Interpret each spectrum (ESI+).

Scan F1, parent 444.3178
strong (>30%): 86.097 [C5H12N+] 143.118 [C7H15N2O+] 161.129 [C7H17N2O2+] 444.317 [precursor]
medium (5-30%): 84.044 [C4H6NO+] 84.081 [C5H10N+] 98.097 [C6H12N+] 101.071 [C4H9N2O+] 115.087 [C5H11N2O+] 130.086 [C6H12NO2+] 171.113 [C8H15N2O2+] 183.149 [C10H19N2O+] 211.144 [C11H19N2O2+] 216.098 [C8H14N3O4+] 217.082 [C8H13N2O5+] 226.119 [C10H16N3O3+] 234.108 [C8H16N3O5+] 274.212 [C13H28N3O3+ loss of C8H14N2O2] 331.161
weak (<5%): 106.050 [C3H8NO3+] 129.102 [C6H13N2O+] 175.119 [C6H15N4O2+] 198.124 [C9H16N3O2+] 243.170 [C12H23N2O3+] 288.119 313.152 314.135 373.281 [C18H37N4O4+ loss of C3H5NO]
Call: Ion C21H42N5O5+, likely [M+H]+ of C21H41N5O5; structure open. Class: Polypeptides. Estimated probability 0.70. RT 0.6 min.

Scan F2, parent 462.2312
strong (>30%): 373.221 [C18H30N4NaO3+ loss of C2H3NO3] 445.206 [C20H30N4NaO6+ loss of NH3] 462.232 [precursor]
medium (5-30%): 251.137 [C11H20N2NaO3+] 348.190 [C16H27N3NaO4+ loss of C4H6N2O2]
weak (<5%): 86.096 [C5H12N+] 138.053 [C5H9NNaO2+] 155.043 [C4H8N2NaO3+] 164.068 [C7H11NNaO2+] 183.149 [C10H19N2O+] 233.126 [C11H18N2NaO2+] 252.096 [C9H15N3NaO4+] 302.183 347.206 [C16H28N4NaO3+ loss of C4H5NO3] 357.226 365.180 401.215 [C19H30N4NaO4+ loss of CH3NO2]
Call: Ion C20H33N5NaO6+, likely [M+Na]+ of C20H33N5O6; structure open. Another ion of the same compound would help confirm this. Estimated probability 0.90. RT 1.0 min.

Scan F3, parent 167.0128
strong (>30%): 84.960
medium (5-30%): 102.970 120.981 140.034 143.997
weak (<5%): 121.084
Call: Reads as calcium adduct ion (CaC5H7N2O2+). Estimated probability 0.86. RT 0.8 min.

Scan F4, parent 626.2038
strong (>30%): 167.082 [C8H11N2O2+] 195.076 [C9H11N2O3+] 254.113 [C11H16N3O4+] 528.230 [C22H34N5O10+ loss of H3PO4]
medium (5-30%): 208.108 [C10H14N3O2+] 227.103 [C10H15N2O4+] 229.118 [C10H17N2O4+] 236.103 [C11H14N3O3+] 282.108 [C12H16N3O5+] 285.070 344.181 [C15H26N3O6+] 383.156 398.153 411.154 [C15H28N2O9P+] 510.218
weak (<5%): 183.113 [C9H15N2O2+] 199.108 [C9H15N2O3+] 324.118
Call: Ion C22H37N5O14P+, likely [M+H]+ of C22H36N5O14P; structure open. Class: Polypeptides. Estimated probability 0.77. RT 1.1 min.

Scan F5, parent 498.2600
strong (>30%): 127.087 [C6H11N2O+] 155.082 [C7H11N2O2+] 272.160 [C12H22N3O4+]
medium (5-30%): 110.071 [C5H8N3+] 116.070 [C5H10NO2+] 215.139 [C10H19N2O3+] 254.149 [C12H20N3O3+] 279.134 [C14H19N2O4+]
weak (<5%): 169.134 [C9H17N2O+] 226.156 [C11H20N3O2+] 255.134 [C12H19N2O4+]
Call: Best ion formula, uncertain: C27H36N3O6+. Estimated probability 0.51. RT 0.6 min.

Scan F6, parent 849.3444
strong (>30%): 86.097 [C5H12N+] 199.071 [C8H11N2O4+] 203.102 [C8H15N2O4+] 217.082 [C8H13N2O5+] 244.093 [C9H14N3O5+] 245.077 [C9H13N2O6+]
medium (5-30%): 84.044 [C4H6NO+] 88.040 [C3H6NO2+] 101.071 [C4H9N2O+] 102.055 [C4H8NO2+] 130.050 [C5H8NO3+] 131.118 [C6H15N2O+] 140.070 [C7H10NO2+] 148.061 185.093 197.129 [C10H17N2O2+] 213.088 225.123 [C11H17N2O3+] 227.065 [C7H9N5O4+•] 231.098 242.149 [C11H20N3O3+] 262.103 [C9H16N3O6+] 358.160 375.186 423.190 570.240 645.366 849.337
Call: Ion C33H53N8O18+, likely [M+H]+ of C33H52N8O18; structure open. Estimated probability 0.83. RT 1.4 min.

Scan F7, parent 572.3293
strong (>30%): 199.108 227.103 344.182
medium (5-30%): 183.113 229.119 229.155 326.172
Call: Formula: undetermined. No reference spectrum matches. RT 0.8 min.

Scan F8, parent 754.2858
strong (>30%): 126.055 [C6H8NO2+] 138.055 [C7H8NO2+] 168.066 [C8H10NO3+] 186.076 [C8H12NO4+] 276.108 [C11H18NO7+]
medium (5-30%): 84.045 [C4H6NO+] 144.066 [C6H10NO3+] 204.087 [C8H14NO5+] 294.119 [C11H20NO8+] 479.187 [C19H31N2O12+]
weak (<5%): 98.060 [C5H8NO+]
Call: Tentatively CC(=O)NC1C(OC2C(CO)OC(O)C(NC(C)=O)C2OC(C)C(=O)O)OC(CO)C(OC2OC(CO)C(O)C(OC(C)C(=O)O)C2NC(C)=O)C1O or a related isomer (C30H49N3O20, [M+H-H2O]+). Class: Organooxygen compounds. Estimated probability 0.52. RT 1.0 min.
Possible structures for C30H49N3O20 [M+H-H2O]+ (probability): CC(=O)NC1C(OC2C(CO)OC(O)C(NC(C)=O)C2OC(C)C(=O)O)OC(CO)C(OC2OC(CO)C(O)C(OC(C)C(=O)O)C2NC(C)=O)C1O (23%) | something else (77%)

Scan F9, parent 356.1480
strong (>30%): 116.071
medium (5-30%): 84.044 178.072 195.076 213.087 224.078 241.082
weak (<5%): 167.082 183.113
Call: Small ions: 116.071 C5H10NO2+, 84.044 C4H6NO+. Possible markers: 84.044 (glutamate or glutamine fragment). Formula: undetermined. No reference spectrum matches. RT 0.9 min.

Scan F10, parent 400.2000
strong (>30%): 110.071 [C5H8N3+] 235.119 [C11H15N4O2+ loss of C9H11NO2] 263.139 [C14H19N2O3+ loss of C6H7N3O] 364.177 [C20H22N5O2+ loss of 2 H2O] 382.188 [C20H24N5O3+ loss of H2O]
medium (5-30%): 336.181 [C19H22N5O+ loss of CH2O2 + H2O] 400.205
weak (<5%): 83.061 [C4H7N2+] 217.109 [C11H13N4O+ loss of C9H13NO3] 346.167 [C20H20N5O+ loss of 3 H2O]
Call: Tentatively NC(Cc1cnc[nH]1)C(=O)N1CCCC1C(=O)NC(Cc1ccccc1)C(=O)O or a related isomer (C20H25N5O4, [M+H]+). Class: Polypeptides. Estimated probability 0.60. RT 1.5 min.
Possible structures for C20H25N5O4 [M+H]+ (probability): NC(Cc1cnc[nH]1)C(=O)N1CCCC1C(=O)NC(Cc1ccccc1)C(=O)O (60%) | something else (40%)

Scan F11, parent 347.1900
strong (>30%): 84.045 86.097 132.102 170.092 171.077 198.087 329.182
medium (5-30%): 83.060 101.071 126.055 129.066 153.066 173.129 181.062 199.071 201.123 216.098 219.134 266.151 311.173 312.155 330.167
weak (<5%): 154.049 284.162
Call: Small ions: 173.129 C8H17N2O2+, 132.102 C6H14NO2+, 129.066 C5H9N2O2+, 101.071 C4H9N2O+, 86.097 C5H12N+, 84.045 C4H6NO+, 83.060 C4H7N2+. Possible markers: 86.097 (leucine or isoleucine immonium), 84.045 (glutamate or glutamine fragment). Formula: undetermined. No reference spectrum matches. RT 1.0 min.

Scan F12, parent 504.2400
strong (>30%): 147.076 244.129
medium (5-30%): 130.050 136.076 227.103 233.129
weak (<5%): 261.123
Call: Tentative formulas, best first: C18H38N3O13+ (96% of fragment height). Under C18H38N3O13+: fragment formulas: 261.123 C14H17N2O3+, 244.129 C10H18N3O4+, 233.129 C13H17N2O2+, 227.103 C10H15N2O4+, 147.076 C5H11N2O3+, 136.076 C8H10NO+, 130.050 C5H8NO3+. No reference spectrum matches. RT 0.8 min.

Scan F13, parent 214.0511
strong (>30%): 141.001 [C6H5O2S+ loss of CH8NNaO] 158.027 [C6H8NO2S+ loss of CH5NaO] 214.051 [precursor]
medium (5-30%): 149.941 154.942 172.952
weak (<5%): 82.008 195.165
Call: Likely N-acetyl-dl-methionine, CSCCC(NC(C)=O)C(=O)O (C7H13NO3S, [M+Na]+). Class: Carboxylic acids and derivatives. Another ion of the same compound would help confirm this. Estimated probability 0.84. RT 1.2 min.

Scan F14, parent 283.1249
strong (>30%): 256.129 283.126 [precursor]
medium (5-30%): 109.076 [C6H9N2+ loss of C5H11NaO5] 142.050 [C6H8NO3+ loss of C5H12NNaO2] 152.032 [C5H7NNaO3+ loss of C6H13NO2] 154.084 [C6H13NNaO2+ loss of C5H7NO3] 159.077 [C6H11N2O3+ loss of C5H9NaO2] 170.042 [C5H9NNaO4+ loss of C6H11NO] 211.108 [C10H15N2O3+ loss of CH5NaO2] 238.063 266.060
weak (<5%): 110.071 114.054 [C5H8NO2+ loss of C6H12NNaO3] 130.050 [C5H8NO3+ loss of C6H12NNaO2] 166.050 [C8H8NO3+ loss of C3H12NNaO2] 239.103 265.116 [C11H18N2NaO4+ loss of H2O] 266.100 [C11H17NNaO5+ loss of NH3]
Call: Best ion formula, uncertain: C11H20N2NaO5+. Estimated probability 0.59. RT 0.8 min.

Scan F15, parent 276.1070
strong (>30%): 138.055 [C7H8NO2+ loss of C4H10O5]
medium (5-30%): 98.060 [C5H8NO+ loss of C6H10O6] 126.055 [C6H8NO2+ loss of C5H10O5] 144.066 [C6H10NO3+ loss of C5H8O4] 168.066 [C8H10NO3+ loss of C3H8O4] 173.128 186.076 [C8H12NO4+ loss of C3H6O3]
weak (<5%): 84.045 [C4H6NO+ loss of C7H12O6] 96.044 [C5H6NO+ loss of C6H12O6] 182.092
Call: Likely N-Acetylmuramic Acid, CC(=O)NC1C(O)OC(CO)C(O)C1OC(C)C(=O)O (C11H19NO8, [M+H-H2O]+). Class: Organooxygen compounds. Estimated probability 0.77. RT 0.6 min.
Possible structures (probability): N-Acetylmuramic Acid, CC(=O)NC1C(O)OC(CO)C(O)C1OC(C)C(=O)O as [M+H-H2O]+ (77%) | CC(O)=NC1C2OCC(O2)C(O)C1OC(C)C(=O)O as [M+H]+ (13%) | something else (10%)

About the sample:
Organisms in the study include: Pseudomonas, Bacillus
Instrument: Q Exactive
Sample metadata: medium: LB; time: 96 hours
Project: Pseud Bac timecourse
